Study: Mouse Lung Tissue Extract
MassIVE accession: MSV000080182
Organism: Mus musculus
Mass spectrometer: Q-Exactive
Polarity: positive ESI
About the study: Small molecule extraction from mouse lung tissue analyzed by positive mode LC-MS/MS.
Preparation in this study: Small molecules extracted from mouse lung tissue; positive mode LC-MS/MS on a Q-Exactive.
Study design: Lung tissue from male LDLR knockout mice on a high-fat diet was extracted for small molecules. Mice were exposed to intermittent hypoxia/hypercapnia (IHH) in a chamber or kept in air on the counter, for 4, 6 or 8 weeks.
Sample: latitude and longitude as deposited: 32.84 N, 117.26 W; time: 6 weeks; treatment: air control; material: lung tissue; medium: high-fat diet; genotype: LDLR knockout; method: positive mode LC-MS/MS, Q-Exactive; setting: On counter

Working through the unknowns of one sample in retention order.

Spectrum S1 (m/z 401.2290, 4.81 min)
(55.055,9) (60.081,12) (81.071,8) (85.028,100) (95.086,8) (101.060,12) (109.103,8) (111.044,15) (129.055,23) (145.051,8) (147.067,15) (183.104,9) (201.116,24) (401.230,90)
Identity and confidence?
By mass alone: 95.086 C7H11+, 85.028 C4H5O2+, 81.071 C6H9+, 60.081 C3H10N+, 55.055 C4H7+. Possible markers: 85.028 (the acylcarnitine marker). Tentative formulas, best first: C19H33N2O7+ (93% of fragment height). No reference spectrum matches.

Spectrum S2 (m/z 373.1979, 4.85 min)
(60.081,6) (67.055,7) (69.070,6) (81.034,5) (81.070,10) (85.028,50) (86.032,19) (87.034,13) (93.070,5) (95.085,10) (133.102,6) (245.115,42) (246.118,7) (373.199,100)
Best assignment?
C20H30NaO5+; most likely C20H30O5 as [M+Na]+. No structure assigned. Confidence 0.86.
Peaks:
  m/z 67.055 C5H7+
  m/z 69.070 C5H9+
  m/z 81.034 C5H5O+
  m/z 81.070 C6H9+
  m/z 85.028 C4H5O2+
  m/z 93.070 C7H9+
  m/z 95.085 C7H11+
  m/z 133.102 C10H13+
  m/z 245.115 C13H18NaO3+
  m/z 373.199 C20H30NaO5+ precursor

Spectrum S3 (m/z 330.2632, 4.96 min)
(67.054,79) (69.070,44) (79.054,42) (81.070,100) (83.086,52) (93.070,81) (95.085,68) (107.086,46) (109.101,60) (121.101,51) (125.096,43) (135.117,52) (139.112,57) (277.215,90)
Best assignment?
C18H36NO4+; most likely C18H32O4 as [M+NH4]+. No structure assigned. A better scan would help confirm this. Confidence 0.79.
Peaks:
  m/z 67.054 C5H7+
  m/z 69.070 C5H9+
  m/z 79.054 C6H7+
  m/z 81.070 C6H9+
  m/z 83.086 C6H11+
  m/z 93.070 C7H9+
  m/z 95.085 C7H11+
  m/z 107.086 C8H11+
  m/z 109.101 C8H13+
  m/z 121.101 C9H13+
  m/z 125.096 C8H13O+
  m/z 135.117 C10H15+
  m/z 139.112 C9H15O+
  m/z 277.215 C18H29O2+ (loss of 2 H2O + NH3)

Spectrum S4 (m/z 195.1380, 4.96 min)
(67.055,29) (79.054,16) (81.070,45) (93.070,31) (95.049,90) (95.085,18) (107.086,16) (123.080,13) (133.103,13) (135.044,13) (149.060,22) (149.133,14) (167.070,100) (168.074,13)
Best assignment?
The ion is C12H19O2+. Confidence 1.00.
Peaks:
  m/z 67.055 C5H7+
  m/z 79.054 C6H7+
  m/z 81.070 C6H9+
  m/z 93.070 C7H9+
  m/z 95.049 C6H7O+
  m/z 95.085 C7H11+
  m/z 107.086 C8H11+ (loss of C4H8O2)
  m/z 123.080 C8H11O+ (loss of C4H8O)
  m/z 149.133 C11H17+ (loss of CH2O2)

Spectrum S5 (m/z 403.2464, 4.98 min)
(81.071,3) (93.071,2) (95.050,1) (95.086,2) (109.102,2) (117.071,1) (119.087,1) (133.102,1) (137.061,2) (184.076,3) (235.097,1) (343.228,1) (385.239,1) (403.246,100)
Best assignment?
By mass alone: 133.102 C10H13+, 119.087 C9H11+, 109.102 C8H13+, 95.086 C7H11+, 95.050 C6H7O+, 93.071 C7H9+, 81.071 C6H9+. Formula: undetermined. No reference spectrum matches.

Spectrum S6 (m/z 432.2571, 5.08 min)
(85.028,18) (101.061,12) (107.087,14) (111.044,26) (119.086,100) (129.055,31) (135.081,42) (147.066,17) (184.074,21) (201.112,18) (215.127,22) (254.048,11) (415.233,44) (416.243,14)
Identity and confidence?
Tentative formulas, best first: C21H38NO8+ (88% of fragment height). If right, neutral C21H34O8, [M+NH4]+. If C21H38NO8+: peaks explained: 415.233 C21H35O8+, 215.127 C11H19O4+, 201.112 C10H17O4+, 147.066 C6H11O4+, 135.081 C9H11O+, 129.055 C6H9O3+, 119.086 C9H11+, 111.044 C6H7O2+, 107.087 C8H11+, 101.061 C5H9O2+, 85.028 C4H5O2+. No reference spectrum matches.

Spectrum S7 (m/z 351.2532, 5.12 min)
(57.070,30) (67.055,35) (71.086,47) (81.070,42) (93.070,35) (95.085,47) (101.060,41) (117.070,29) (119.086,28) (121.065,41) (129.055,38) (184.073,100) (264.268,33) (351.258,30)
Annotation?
By mass alone: 119.086 C9H11+, 117.070 C9H9+, 95.085 C7H11+, 93.070 C7H9+, 81.070 C6H9+, 71.086 C5H11+, 67.055 C5H7+, 57.070 C4H9+. Formula: undetermined. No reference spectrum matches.

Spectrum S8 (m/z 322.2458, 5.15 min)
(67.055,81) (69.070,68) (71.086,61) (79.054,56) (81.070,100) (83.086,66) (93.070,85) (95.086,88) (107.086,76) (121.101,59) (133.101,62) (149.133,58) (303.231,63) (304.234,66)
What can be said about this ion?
Mass differences fit H2O to 304.234. By mass alone: 121.101 C9H13+, 107.086 C8H11+, 95.086 C7H11+, 93.070 C7H9+, 83.086 C6H11+, 81.070 C6H9+, 79.054 C6H7+, 71.086 C5H11+, 69.070 C5H9+, 67.055 C5H7+. Formula: undetermined. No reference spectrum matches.

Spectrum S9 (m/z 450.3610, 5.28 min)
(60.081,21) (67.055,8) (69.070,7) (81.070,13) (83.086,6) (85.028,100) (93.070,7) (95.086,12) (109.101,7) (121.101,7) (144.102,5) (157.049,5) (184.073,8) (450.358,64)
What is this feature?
C27H48NO4+; most likely C27H48NO4 as [M]+. No structure assigned. Class: Fatty Acyls. Confidence 0.78.
Peaks:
  m/z 60.081 C3H10N+
  m/z 67.055 C5H7+
  m/z 69.070 C5H9+
  m/z 81.070 C6H9+
  m/z 83.086 C6H11+
  m/z 85.028 C4H5O2+
  m/z 93.070 C7H9+
  m/z 95.086 C7H11+
  m/z 109.101 C8H13+
  m/z 121.101 C9H13+
  m/z 144.102 C7H14NO2+
  m/z 157.049 C7H9O4+
  m/z 450.358 C27H48NO4+ precursor

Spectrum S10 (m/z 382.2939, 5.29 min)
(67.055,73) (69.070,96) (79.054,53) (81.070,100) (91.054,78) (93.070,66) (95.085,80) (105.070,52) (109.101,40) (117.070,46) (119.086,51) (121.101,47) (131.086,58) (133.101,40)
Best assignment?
C22H40NO4+; most likely C22H36O4 as [M+NH4]+. No structure assigned. Confidence 0.88.
Peaks:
  m/z 67.055 C5H7+
  m/z 69.070 C5H9+
  m/z 79.054 C6H7+
  m/z 81.070 C6H9+
  m/z 91.054 C7H7+
  m/z 93.070 C7H9+
  m/z 95.085 C7H11+
  m/z 105.070 C8H9+
  m/z 109.101 C8H13+
  m/z 117.070 C9H9+
  m/z 119.086 C9H11+
  m/z 121.101 C9H13+
  m/z 131.086 C10H11+
  m/z 133.101 C10H13+

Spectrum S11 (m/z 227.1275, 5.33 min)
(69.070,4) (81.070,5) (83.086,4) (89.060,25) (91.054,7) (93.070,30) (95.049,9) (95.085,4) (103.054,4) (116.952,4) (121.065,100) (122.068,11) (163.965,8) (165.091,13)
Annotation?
C12H19O4+; most likely C12H18O4 as [M+H]+. No structure assigned. Confidence 0.80.
Peaks:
  m/z 81.070 C6H9+
  m/z 83.086 C6H11+
  m/z 89.060 C4H9O2+
  m/z 91.054 C7H7+
  m/z 93.070 C7H9+
  m/z 95.049 C6H7O+
  m/z 103.054 C8H7+
  m/z 121.065 C8H9O+
  m/z 165.091 C10H13O2+ (loss of C2H6O2)
Ranked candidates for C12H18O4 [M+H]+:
  47% 2-[2-(2-phenoxyethoxy)ethoxy]ethanol, OCCOCCOCCOc1ccccc1
  53% something else

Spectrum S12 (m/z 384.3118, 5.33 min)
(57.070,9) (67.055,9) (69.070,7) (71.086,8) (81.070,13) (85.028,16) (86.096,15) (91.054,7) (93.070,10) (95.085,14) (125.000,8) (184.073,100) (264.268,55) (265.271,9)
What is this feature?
By mass alone: 95.085 C7H11+, 93.070 C7H9+, 91.054 C7H7+, 86.096 C5H12N+, 85.028 C4H5O2+, 81.070 C6H9+, 71.086 C5H11+, 69.070 C5H9+, 67.055 C5H7+, 57.070 C4H9+. Formula: undetermined. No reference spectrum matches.

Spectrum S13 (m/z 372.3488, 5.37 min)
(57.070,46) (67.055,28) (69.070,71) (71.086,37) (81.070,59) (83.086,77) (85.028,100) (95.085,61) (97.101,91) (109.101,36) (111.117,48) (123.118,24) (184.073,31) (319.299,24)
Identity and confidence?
Tentative formulas, best first: C22H46NO3+ (88% of fragment height). If right, neutral C22H45NO3, [M+H]+. If C22H46NO3+: fragments: 319.299 C22H39O+, 111.117 C8H15+, 109.101 C8H13+, 97.101 C7H13+, 95.085 C7H11+, 85.028 C4H5O2+, 83.086 C6H11+, 81.070 C6H9+, 71.086 C5H11+, 69.070 C5H9+, 67.055 C5H7+, 57.070 C4H9+. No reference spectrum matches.

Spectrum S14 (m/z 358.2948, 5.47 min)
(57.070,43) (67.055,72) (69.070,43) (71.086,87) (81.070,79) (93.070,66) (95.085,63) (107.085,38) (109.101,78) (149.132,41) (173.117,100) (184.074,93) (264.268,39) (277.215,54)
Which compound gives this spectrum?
By mass alone: 149.132 C11H17+, 109.101 C8H13+, 107.085 C8H11+, 95.085 C7H11+, 93.070 C7H9+, 81.070 C6H9+, 71.086 C5H11+, 69.070 C5H9+, 67.055 C5H7+, 57.070 C4H9+. Formula: undetermined. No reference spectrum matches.

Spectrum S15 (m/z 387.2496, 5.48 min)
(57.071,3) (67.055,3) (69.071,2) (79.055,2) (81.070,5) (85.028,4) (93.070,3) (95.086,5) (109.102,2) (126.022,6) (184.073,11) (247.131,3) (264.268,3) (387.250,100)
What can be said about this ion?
By mass alone: 109.102 C8H13+, 95.086 C7H11+, 93.070 C7H9+, 85.028 C4H5O2+, 81.070 C6H9+, 79.055 C6H7+, 69.071 C5H9+, 67.055 C5H7+, 57.071 C4H9+. Formula: undetermined. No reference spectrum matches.

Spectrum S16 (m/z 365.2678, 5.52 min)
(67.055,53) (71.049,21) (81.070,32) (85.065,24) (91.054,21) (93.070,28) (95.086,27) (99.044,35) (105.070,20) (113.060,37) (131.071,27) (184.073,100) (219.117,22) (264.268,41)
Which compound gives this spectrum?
By mass alone: 105.070 C8H9+, 95.086 C7H11+, 93.070 C7H9+, 91.054 C7H7+, 81.070 C6H9+, 67.055 C5H7+. Possible markers: 91.054 (benzyl or tropylium). Formula: undetermined. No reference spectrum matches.

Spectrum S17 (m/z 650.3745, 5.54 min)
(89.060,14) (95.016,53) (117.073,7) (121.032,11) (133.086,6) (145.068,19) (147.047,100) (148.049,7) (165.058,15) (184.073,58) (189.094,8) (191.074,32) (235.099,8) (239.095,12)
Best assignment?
By mass alone: 89.060 C4H9O2+. Formula: undetermined. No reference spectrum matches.

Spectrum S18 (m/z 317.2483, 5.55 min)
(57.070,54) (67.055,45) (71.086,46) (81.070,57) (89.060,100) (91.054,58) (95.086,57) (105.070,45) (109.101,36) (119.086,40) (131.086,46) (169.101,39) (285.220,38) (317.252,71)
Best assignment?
By mass alone: 131.086 C10H11+, 119.086 C9H11+, 109.101 C8H13+, 105.070 C8H9+, 95.086 C7H11+, 91.054 C7H7+, 89.060 C4H9O2+, 81.070 C6H9+, 71.086 C5H11+, 67.055 C5H7+, 57.070 C4H9+. Possible markers: 91.054 (benzyl or tropylium), 89.060 (polyethylene glycol unit). Formula: undetermined. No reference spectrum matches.

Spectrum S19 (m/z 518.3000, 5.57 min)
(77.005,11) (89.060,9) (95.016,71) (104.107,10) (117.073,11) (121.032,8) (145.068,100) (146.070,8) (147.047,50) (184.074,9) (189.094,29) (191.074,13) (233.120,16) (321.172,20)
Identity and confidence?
By mass alone: 104.107 C5H14NO+, 89.060 C4H9O2+. Formula: undetermined. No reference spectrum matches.

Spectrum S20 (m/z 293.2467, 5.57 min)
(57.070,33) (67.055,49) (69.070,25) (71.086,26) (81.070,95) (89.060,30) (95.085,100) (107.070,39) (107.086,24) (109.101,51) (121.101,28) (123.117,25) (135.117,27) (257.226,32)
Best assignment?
A weak lead: FA 18:3 methyl ester, C19H32O2, [M+H]+. Confidence 0.56.
Peaks:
  m/z 57.070 C4H9+
  m/z 67.055 C5H7+
  m/z 69.070 C5H9+
  m/z 71.086 C5H11+
  m/z 81.070 C6H9+
  m/z 95.085 C7H11+
  m/z 107.086 C8H11+
  m/z 109.101 C8H13+
  m/z 121.101 C9H13+
  m/z 123.117 C9H15+
  m/z 135.117 C10H15+
  m/z 257.226 C19H29+ (loss of 2 H2O)

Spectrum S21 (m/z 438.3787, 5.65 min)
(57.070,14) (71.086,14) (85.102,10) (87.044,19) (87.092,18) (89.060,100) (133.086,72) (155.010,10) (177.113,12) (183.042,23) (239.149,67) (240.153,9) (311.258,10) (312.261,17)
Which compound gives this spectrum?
C23H52NO6+; most likely C23H48O6 as [M+NH4]+. No structure assigned. Class: Organooxygen compounds. Confidence 0.85.
Peaks:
  m/z 57.070 C4H9+
  m/z 71.086 C5H11+
  m/z 85.102 C6H13+
  m/z 87.044 C4H7O2+
  m/z 239.149 C10H23O6+
Ranked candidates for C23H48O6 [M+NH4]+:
  13% 2-[2-[2-[2-(2-tridecoxyethoxy)ethoxy]ethoxy]ethoxy]ethanol, CCCCCCCCCCCCCOCCOCCOCCOCCOCCO
  8% CCCCCCCCCCCC(C)OCCOCCOCCOCCOCCO (in silico)
  3% CCCCCCCC(CCCCC)OCCOCCOCCOCCOCCO
  76% something else

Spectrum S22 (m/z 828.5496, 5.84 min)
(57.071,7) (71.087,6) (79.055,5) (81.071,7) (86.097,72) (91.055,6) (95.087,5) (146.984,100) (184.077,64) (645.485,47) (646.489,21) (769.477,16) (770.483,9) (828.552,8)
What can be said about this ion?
C46H80NNaO8P+; most likely C46H80NO8P as [M+Na]+. No structure assigned. Class: Glycerophospholipids. Confidence 0.84.
Peaks:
  m/z 57.071 C4H9+
  m/z 71.087 C5H11+
  m/z 79.055 C6H7+
  m/z 81.071 C6H9+
  m/z 86.097 C5H12N+
  m/z 91.055 C7H7+
  m/z 95.087 C7H11+
  m/z 146.984 C4H4O4P+
  m/z 184.077 C12H10NO+
  m/z 769.477 C43H71NaO8P+ (loss of C3H9N)
  m/z 828.552 C46H80NNaO8P+ precursor

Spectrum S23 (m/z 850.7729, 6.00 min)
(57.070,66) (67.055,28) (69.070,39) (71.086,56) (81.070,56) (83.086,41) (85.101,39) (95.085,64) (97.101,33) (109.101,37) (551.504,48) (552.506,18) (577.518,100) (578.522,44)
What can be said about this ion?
Best ion formula, uncertain: C53H102NO6+.

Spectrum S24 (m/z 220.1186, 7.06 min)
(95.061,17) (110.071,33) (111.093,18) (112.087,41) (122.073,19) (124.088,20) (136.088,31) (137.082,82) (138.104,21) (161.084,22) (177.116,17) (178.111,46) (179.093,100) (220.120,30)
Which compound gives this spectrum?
Best ion formula, uncertain: C10H14N5O+. Confidence 0.69.
Peaks:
  m/z 95.061 C5H7N2+
  m/z 110.071 C5H8N3+
  m/z 112.087 C5H10N3+
  m/z 136.088 C7H10N3+ (loss of C3H4N2O)
  m/z 137.082 C6H9N4+ (loss of C4H5NO)
  m/z 179.093 C8H11N4O+ (loss of C2H3N)
  m/z 220.120 C10H14N5O+ precursor

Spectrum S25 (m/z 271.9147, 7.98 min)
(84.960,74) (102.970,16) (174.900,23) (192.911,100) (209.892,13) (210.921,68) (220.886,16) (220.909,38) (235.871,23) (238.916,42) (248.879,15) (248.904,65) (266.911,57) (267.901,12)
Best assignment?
Reads as inorganic or metal-containing ion. Confidence 0.80.

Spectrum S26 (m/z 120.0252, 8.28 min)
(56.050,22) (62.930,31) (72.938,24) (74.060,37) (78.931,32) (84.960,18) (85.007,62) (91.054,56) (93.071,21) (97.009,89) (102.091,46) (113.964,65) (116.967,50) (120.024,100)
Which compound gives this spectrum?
Formula: undetermined. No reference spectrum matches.

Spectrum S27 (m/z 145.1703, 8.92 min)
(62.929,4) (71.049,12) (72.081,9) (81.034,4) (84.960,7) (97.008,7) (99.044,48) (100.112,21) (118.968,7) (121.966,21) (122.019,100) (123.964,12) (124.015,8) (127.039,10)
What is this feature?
C8H21N2+; most likely C8H20N2 as [M+H]+. No structure assigned. Much of the strong signal is not assigned to this ion.
